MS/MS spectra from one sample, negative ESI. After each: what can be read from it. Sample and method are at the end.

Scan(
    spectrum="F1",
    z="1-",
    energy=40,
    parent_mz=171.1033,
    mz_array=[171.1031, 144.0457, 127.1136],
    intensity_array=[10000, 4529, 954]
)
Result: The ion is C9H15O3-. This scan alone may not settle the call. RT 8.3 min.

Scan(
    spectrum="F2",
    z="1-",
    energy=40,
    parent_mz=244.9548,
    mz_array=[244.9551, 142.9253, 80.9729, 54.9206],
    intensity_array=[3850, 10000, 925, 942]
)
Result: Likely inorganic or metal-containing ion. This scan alone may not settle the call. RT 8.2 min.

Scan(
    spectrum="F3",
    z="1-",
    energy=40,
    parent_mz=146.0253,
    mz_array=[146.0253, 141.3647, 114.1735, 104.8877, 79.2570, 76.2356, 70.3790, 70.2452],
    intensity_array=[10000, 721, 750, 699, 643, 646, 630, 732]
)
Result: Best ion formula, uncertain: C8H4NO2-. This scan alone may not settle the call. RT 8.3 min.

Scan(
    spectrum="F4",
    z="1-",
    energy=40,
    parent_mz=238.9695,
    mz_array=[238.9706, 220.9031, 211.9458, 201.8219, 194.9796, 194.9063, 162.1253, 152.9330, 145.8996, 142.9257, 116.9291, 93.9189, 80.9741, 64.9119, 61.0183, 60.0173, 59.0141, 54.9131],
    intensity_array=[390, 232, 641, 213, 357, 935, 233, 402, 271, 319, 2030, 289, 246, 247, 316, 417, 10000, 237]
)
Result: Ranked ion formulas (unconfirmed): C6H7O6S2- 0.56. If right, neutral C6H8O6S2, [M-H]-. Assuming C6H7O6S2-: assigned ions: 152.9330 C2HO4S2-, 59.0141 C2H3O2-. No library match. RT 8.2 min.

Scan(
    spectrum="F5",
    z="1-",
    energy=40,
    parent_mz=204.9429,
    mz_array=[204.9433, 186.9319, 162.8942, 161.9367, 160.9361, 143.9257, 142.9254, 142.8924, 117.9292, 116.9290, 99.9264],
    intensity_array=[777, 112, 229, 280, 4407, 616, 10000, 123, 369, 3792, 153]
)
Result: Likely inorganic or metal-containing ion. RT 8.3 min.

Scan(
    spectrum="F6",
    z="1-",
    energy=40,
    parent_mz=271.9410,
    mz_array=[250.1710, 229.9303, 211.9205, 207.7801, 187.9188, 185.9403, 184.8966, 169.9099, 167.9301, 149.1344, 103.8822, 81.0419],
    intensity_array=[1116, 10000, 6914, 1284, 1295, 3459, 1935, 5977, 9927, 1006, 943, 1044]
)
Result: Likely inorganic or metal-containing ion. RT 8.3 min.

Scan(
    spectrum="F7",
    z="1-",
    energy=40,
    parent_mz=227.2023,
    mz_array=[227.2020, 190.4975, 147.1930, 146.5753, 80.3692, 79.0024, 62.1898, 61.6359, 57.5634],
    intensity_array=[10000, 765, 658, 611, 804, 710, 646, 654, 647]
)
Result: Best ion formula, uncertain: C14H27O2-. This scan alone may not settle the call. RT 8.3 min.

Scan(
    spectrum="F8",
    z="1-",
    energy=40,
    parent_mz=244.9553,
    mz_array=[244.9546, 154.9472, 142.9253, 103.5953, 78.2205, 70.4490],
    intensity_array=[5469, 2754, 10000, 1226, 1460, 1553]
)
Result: Likely inorganic or metal-containing ion. This scan alone may not settle the call. RT 8.2 min.

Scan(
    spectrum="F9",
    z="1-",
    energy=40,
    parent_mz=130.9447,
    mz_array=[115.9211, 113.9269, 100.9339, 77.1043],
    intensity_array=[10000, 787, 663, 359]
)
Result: Likely inorganic or metal-containing ion. RT 8.2 min.

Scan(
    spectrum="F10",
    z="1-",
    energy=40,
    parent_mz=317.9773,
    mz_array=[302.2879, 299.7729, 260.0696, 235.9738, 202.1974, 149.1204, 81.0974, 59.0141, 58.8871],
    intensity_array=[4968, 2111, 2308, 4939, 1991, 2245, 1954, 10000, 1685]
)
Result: Likely salt cluster ion: C6H11NO8PNaK-. RT 8.3 min.

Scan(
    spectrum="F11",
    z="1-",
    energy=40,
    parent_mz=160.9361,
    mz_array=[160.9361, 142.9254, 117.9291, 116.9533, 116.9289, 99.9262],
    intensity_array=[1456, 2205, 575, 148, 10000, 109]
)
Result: Likely inorganic or metal-containing ion. RT 8.3 min.

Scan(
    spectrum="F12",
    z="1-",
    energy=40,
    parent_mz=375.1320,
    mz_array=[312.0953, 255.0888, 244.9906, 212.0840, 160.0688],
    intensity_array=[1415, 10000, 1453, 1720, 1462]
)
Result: [M-H]- of C17H20N4O6; best candidate, uncertain: Riboflavin, Cc1cc2nc3c(=O)[nH]c(=O)nc-3n(CC(O)C(O)C(O)CO)c2cc1C. RT 8.2 min.
Peak formulas, by exact mass: m/z 212.0840 C12H10N3O-
Structure candidates for C17H20N4O6 [M-H]-, most likely first: Riboflavin, Cc1cc2nc3c(=O)[nH]c(=O)nc-3n(CC(O)C(O)C(O)CO)c2cc1C (63%) | Cc1ccc2nc3c(=O)[nH]c(=O)nc-3n(CC(O)C(O)C(O)CO)c2c1C (7%) | Cc1cc2nc3[nH]c(=O)n(CC(O)C(O)C(O)CO)c(=O)c3nc2cc1C (6%) | Cc1ccc2c(nc3c(=O)[nH]c(=O)nc-3n2CC(O)C(O)C(O)CO)c1C (4%) | not listed (20%)

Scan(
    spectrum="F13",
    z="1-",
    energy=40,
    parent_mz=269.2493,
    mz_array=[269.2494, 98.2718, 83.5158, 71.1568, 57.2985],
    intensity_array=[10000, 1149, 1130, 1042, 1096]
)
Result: Best ion formula, uncertain: C17H33O2-. This scan alone may not settle the call. RT 8.3 min.

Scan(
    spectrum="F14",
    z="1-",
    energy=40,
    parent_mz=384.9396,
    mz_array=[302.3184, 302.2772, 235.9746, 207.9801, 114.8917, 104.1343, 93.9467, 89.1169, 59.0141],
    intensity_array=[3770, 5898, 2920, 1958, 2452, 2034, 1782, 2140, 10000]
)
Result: Likely inorganic or metal-containing ion. This scan alone may not settle the call. RT 8.2 min.

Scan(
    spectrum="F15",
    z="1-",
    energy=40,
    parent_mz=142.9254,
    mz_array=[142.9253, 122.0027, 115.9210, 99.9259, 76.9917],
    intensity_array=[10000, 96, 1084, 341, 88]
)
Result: Best ion formula, uncertain: C3BrN2-. This scan alone may not settle the call. RT 8.3 min.

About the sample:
Organism: Mus musculus
Mass spectrometer: Thermo Q Exactive HF hybrid Orbitrap
Study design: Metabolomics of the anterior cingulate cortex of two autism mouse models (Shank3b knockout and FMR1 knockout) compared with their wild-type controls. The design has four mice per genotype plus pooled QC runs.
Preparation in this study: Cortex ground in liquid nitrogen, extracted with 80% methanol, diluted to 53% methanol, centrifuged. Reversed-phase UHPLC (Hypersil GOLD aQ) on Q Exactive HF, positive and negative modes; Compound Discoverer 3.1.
This injection: genotype: FMR1 knockout; material: anterior cingulate cortex; sample source: Anterior Cingulate Cortex; chromatography: Reversed phase; Thermo Hypersil GOLD aQ (100 x 2.1mm,1.9um)
Project: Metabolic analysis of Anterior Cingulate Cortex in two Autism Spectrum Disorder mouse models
